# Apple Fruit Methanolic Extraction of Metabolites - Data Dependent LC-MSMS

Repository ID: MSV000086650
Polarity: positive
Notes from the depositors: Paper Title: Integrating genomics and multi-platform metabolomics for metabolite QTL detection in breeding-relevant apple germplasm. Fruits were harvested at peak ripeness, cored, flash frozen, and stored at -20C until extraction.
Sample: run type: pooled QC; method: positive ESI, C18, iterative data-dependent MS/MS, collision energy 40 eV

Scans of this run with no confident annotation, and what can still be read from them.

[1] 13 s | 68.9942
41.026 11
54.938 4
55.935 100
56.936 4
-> Likely inorganic or metal-containing ion. Estimated probability 0.80.

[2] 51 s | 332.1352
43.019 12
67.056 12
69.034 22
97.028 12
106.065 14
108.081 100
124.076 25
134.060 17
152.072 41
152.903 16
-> C14H22NO8+; most likely C14H21NO8 as [M+H]+. No structure assigned. Estimated probability 0.80.
Fragment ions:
- 43.019 C2H3O+
- 69.034 C4H5O+
- 97.028 C5H5O2+
- 106.065 C7H8N+
- 108.081 C7H10N+
- 124.076 C7H10NO+
- 134.060 C8H8NO+
- 152.072 C8H10NO2+
Structure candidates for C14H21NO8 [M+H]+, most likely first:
- 0.23 Pyridoxine + O-Hex, Cc1ncc(COC2OC(CO)C(O)C(O)C2O)c(CO)c1O
- 0.19 Cc1ncc(COC2(CO)OC(CO)C(O)C2O)c(CO)c1O
- 0.07 Cc1ncc(COCC2OC(O)C(O)C(O)C2O)c(CO)c1O
- 0.51 other

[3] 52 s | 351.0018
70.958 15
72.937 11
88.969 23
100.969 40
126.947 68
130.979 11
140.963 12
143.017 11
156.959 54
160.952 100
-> Likely inorganic or metal-containing ion. Estimated probability 0.65.

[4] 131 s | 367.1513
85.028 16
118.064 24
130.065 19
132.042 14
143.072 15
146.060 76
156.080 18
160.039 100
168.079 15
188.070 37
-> C17H23N2O7+; most likely C17H22N2O7 as [M+H]+. No structure assigned. Estimated probability 0.79.
Fragment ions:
- 85.028 C4H5O2+
- 130.065 C9H8N+
- 143.072 C10H9N+•
- 146.060 C9H8NO+
- 160.039 C9H6NO2+
- 168.079 C9H12O3+•
- 188.070 C11H10NO2+

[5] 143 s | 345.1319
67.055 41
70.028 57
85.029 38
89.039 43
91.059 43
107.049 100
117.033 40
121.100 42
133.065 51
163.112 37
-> Ion formula probably C17H22NaO6+. Estimated probability 0.71.
Fragment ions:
- 67.055 C5H7+
- 85.029 C4H5O2+
- 89.039 C7H5+
- 107.049 C7H7O+
- 117.033 C8H5O+
- 133.065 C9H9O+
- 163.112 C11H15O+

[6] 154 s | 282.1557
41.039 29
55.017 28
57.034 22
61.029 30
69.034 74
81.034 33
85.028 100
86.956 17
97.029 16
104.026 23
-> Ion formula probably C11H24NO7+. This ion alone may not settle the call. Estimated probability 0.51.
Fragment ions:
- 41.039 C3H5+
- 55.017 C3H3O+
- 57.034 C3H5O+
- 61.029 C2H5O2+
- 69.034 C4H5O+
- 81.034 C5H5O+
- 85.028 C4H5O2+
- 97.029 C5H5O2+
- 104.026 C7H4O+•

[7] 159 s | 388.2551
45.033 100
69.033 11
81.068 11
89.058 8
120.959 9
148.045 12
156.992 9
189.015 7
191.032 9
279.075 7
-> Small ions: 45.033 C2H5O+.

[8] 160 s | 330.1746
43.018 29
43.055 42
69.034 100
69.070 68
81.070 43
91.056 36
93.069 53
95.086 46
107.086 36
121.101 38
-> Ion formula probably C16H28NO4S+. Estimated probability 0.77.
Fragment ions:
- 43.018 C2H3O+
- 43.055 C3H7+
- 69.034 C4H5O+
- 69.070 C5H9+
- 81.070 C6H9+
- 93.069 C7H9+
- 95.086 C7H11+
- 107.086 C8H11+
- 121.101 C9H13+

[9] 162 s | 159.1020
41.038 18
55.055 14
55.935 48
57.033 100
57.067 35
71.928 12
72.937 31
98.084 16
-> Ion formula probably C8H15O3+. This ion alone may not settle the call. Some main peaks are unassigned, so the spectrum may be mixed.

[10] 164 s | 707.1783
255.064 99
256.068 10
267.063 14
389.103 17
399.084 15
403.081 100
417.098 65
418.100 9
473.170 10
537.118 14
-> Ranked ion formulas (unconfirmed): C34H31N2O15+ (score 0.10, explains 100%).

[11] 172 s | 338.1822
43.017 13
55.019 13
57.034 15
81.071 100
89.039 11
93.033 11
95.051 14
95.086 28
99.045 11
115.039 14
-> Ranked ion formulas (unconfirmed): C14H28NO8+ (score 0.64, explains 71%). If right, neutral C14H24O8, [M+NH4]+. Under C14H28NO8+: fragments: 115.039 C5H7O3+, 99.045 C5H7O2+, 95.086 C7H11+, 89.039 C7H5+, 81.071 C6H9+, 57.034 C3H5O+, 43.017 C2H3O+.

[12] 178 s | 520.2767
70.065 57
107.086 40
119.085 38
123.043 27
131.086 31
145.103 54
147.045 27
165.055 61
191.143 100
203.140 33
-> Small ions: 131.086 C10H11+, 119.085 C9H11+, 107.086 C8H11+, 70.065 C4H8N+. Commonly read as 70.065 (proline immonium), though other structures fit.

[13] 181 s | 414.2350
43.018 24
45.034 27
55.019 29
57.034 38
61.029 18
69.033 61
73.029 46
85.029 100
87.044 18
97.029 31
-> [M+NH4]+ of C17H32O10; a weak lead is hexyl 6-O-pentopyranosylhexopyranoside, CCCCCCOC1OC(COC2OCC(O)C(O)C2O)C(O)C(O)C1O or something close to it. Estimated probability 0.57.
Fragment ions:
- 43.018 C2H3O+
- 45.034 C2H5O+
- 55.019 C3H3O+
- 57.034 C3H5O+
- 61.029 C2H5O2+
- 69.033 C4H5O+
- 73.029 C3H5O2+
- 85.029 C4H5O2+
- 87.044 C4H7O2+
- 97.029 C5H5O2+
Structure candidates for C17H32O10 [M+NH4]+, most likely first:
- 0.57 hexyl 6-O-pentopyranosylhexopyranoside, CCCCCCOC1OC(COC2OCC(O)C(O)C2O)C(O)C(O)C1O
- 0.03 1-Hexanol arabinosylglucoside, CCCCCCOC1OC(COC2OC(CO)C(O)C2O)C(O)C(O)C1O
- 0.40 other

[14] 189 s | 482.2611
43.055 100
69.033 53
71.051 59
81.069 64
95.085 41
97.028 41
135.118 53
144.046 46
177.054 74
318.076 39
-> Small ions: 95.085 C7H11+, 81.069 C6H9+, 43.055 C3H7+.

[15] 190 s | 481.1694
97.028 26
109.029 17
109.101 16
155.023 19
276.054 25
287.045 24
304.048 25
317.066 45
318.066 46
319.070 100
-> Ion formula probably C21H30NaO11+. This ion alone may not settle the call. Some main peaks are unassigned, so the spectrum may be mixed.

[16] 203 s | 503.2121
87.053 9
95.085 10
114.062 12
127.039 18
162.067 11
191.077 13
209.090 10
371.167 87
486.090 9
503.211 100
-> Ion formula probably C21H36NaO12+. Estimated probability 0.79.
Fragment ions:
- 95.085 C7H11+
- 127.039 C6H7O3+
- 162.067 C10H10O2+•
- 371.167 C16H28NaO8+
- 503.211 precursor

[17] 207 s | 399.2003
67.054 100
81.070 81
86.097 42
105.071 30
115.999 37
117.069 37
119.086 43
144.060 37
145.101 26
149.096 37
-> Small ions: 145.101 C11H13+, 119.086 C9H11+, 105.071 C8H9+, 86.097 C5H12N+, 81.070 C6H9+, 67.054 C5H7+. Commonly read as 86.097 (leucine or isoleucine immonium), though other structures fit.

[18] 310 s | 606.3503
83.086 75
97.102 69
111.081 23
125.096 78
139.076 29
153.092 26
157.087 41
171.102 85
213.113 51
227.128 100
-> Ion formula probably C29H52NO12+.
Fragment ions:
- 83.086 C6H11+
- 97.102 C7H13+
- 111.081 C7H11O+
- 125.096 C8H13O+
- 139.076 C8H11O2+
- 153.092 C9H13O2+
- 157.087 C8H13O3+
- 171.102 C9H15O3+
- 213.113 C11H17O4+
- 227.128 C12H19O4+

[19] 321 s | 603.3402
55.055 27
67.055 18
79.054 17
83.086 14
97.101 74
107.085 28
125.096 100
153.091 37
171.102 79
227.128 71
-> Ion formula probably C30H51O12+.
Fragment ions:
- 55.055 C4H7+
- 67.055 C5H7+
- 79.054 C6H7+
- 83.086 C6H11+
- 97.101 C7H13+
- 107.085 C8H11+
- 125.096 C8H13O+
- 153.091 C9H13O2+
- 171.102 C9H15O3+
- 227.128 C12H19O4+

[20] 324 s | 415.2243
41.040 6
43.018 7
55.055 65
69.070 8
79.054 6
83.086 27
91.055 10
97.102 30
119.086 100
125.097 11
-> Small ions: 125.097 C8H13O+, 119.086 C9H11+, 97.102 C7H13+, 91.055 C7H7+, 83.086 C6H11+, 79.054 C6H7+, 69.070 C5H9+, 55.055 C4H7+, 43.018 C2H3O+. Ranked ion formulas (unconfirmed): C23H31N2O5+ (score 0.43, explains 85%); C19H37NaO6P+ (score 0.09, explains 88%).

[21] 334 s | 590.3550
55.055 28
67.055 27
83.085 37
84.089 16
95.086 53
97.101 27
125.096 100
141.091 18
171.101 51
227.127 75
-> Small ions: 97.101 C7H13+, 95.086 C7H11+, 83.085 C6H11+, 67.055 C5H7+, 55.055 C4H7+.

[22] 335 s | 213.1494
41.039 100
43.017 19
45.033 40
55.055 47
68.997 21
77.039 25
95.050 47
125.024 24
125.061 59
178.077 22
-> Small ions: 95.050 C6H7O+, 55.055 C4H7+, 45.033 C2H5O+, 43.017 C2H3O+, 41.039 C3H5+.

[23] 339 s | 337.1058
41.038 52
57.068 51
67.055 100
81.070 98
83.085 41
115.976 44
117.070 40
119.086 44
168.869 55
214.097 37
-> Ion formula probably C18H18NaO5+. The call may need more than this one scan.

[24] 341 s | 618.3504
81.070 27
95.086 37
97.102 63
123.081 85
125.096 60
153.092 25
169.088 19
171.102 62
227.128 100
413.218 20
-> Small ions: 153.092 C9H13O2+, 97.102 C7H13+, 95.086 C7H11+, 81.070 C6H9+. Ranked ion formulas (unconfirmed): C30H52NO12+ (score 0.22, explains 90%).

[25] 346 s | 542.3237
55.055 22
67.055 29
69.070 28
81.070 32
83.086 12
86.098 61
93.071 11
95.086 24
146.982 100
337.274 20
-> Likely the lipid LPC 18:2 (C26H50NO7P, [M+Na]+). Estimated probability 0.82.
Fragment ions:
- 55.055 C4H7+
- 67.055 C5H7+
- 69.070 C5H9+
- 81.070 C6H9+
- 83.086 C6H11+
- 93.071 C7H9+
- 95.086 C7H11+
- 146.982 C2H5NaO4P+

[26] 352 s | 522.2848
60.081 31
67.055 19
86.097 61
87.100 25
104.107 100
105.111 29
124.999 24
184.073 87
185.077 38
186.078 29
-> Tentatively the lipid LPS 18:2 (C24H44NO9P, [M+H]+). Estimated probability 0.51.
Fragment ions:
- 60.081 C3H10N+
- 67.055 C5H7+
- 86.097 C5H12N+
- 104.107 C5H14NO+
- 124.999 C2H6O4P+
- 184.073 C5H15NO4P+

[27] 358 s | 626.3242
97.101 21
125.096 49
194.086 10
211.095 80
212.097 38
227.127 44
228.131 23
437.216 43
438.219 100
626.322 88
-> Small ions: 97.101 C7H13+.

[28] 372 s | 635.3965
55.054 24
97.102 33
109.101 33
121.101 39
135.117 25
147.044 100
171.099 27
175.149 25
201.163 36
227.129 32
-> Ion formula probably C39H55O7+. Estimated probability 0.80.
Fragment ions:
- 55.054 C4H7+
- 97.102 C7H13+
- 109.101 C8H13+
- 121.101 C9H13+
- 135.117 C10H15+
- 147.044 C9H7O2+
- 175.149 C13H19+
- 227.129 C12H19O4+

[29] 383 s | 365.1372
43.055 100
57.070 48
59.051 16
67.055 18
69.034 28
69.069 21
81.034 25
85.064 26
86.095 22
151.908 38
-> Small ions: 69.069 C5H9+, 67.055 C5H7+, 57.070 C4H9+, 43.055 C3H7+.

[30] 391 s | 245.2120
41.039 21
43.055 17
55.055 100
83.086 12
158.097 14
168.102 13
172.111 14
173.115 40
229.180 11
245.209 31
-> C14H29O3+; most likely C14H28O3 as [M+H]+. No structure assigned. Estimated probability 0.73.
Fragment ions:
- 41.039 C3H5+
- 43.055 C3H7+
- 55.055 C4H7+
- 83.086 C6H11+
- 229.180 C13H25O3+ loss of CH4
- 245.209 precursor
